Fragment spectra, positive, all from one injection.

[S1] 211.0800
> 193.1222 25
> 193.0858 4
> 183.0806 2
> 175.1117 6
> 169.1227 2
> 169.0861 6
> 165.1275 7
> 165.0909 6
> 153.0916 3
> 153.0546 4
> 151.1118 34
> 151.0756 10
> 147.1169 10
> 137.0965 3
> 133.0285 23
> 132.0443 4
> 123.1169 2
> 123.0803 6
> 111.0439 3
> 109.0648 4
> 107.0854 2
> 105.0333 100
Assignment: By mass alone: 151.1118 C10H15O+, 147.1169 C11H15+, 123.0803 C8H11O+. Formula: undetermined. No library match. RT 268 s.

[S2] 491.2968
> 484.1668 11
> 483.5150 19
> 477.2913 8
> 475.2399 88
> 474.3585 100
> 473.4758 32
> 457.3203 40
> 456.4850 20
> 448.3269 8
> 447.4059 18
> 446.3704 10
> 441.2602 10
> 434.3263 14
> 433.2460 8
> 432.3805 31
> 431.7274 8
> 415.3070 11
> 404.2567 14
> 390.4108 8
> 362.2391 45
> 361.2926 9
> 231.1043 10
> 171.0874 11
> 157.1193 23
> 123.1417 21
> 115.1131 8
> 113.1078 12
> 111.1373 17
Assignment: By mass alone: 171.0874 C6H11N4O2+, 113.1078 C6H13N2+. Formula: undetermined. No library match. RT 591 s.

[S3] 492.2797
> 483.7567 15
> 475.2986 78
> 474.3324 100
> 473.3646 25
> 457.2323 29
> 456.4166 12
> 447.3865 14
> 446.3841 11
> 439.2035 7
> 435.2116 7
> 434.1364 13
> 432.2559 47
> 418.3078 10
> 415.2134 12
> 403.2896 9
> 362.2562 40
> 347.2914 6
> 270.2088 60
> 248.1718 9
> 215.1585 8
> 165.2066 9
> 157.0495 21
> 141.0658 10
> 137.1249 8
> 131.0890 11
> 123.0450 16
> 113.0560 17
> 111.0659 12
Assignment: By mass alone: 141.0658 C6H9N2O2+, 111.0659 C4H7N4+. Formula: undetermined. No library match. RT 812 s.

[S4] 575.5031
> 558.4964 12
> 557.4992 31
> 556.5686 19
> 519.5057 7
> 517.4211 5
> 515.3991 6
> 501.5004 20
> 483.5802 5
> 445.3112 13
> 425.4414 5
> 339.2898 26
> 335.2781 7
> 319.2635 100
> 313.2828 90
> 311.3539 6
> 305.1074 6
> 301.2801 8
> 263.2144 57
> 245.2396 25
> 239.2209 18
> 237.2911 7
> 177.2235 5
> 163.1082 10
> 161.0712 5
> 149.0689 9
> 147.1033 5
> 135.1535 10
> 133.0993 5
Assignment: Tentative composition C37H67O4+. RT 1351 s.

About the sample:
Species: Homo sapiens
Acquired on: LTQ Velos ETD
Sample: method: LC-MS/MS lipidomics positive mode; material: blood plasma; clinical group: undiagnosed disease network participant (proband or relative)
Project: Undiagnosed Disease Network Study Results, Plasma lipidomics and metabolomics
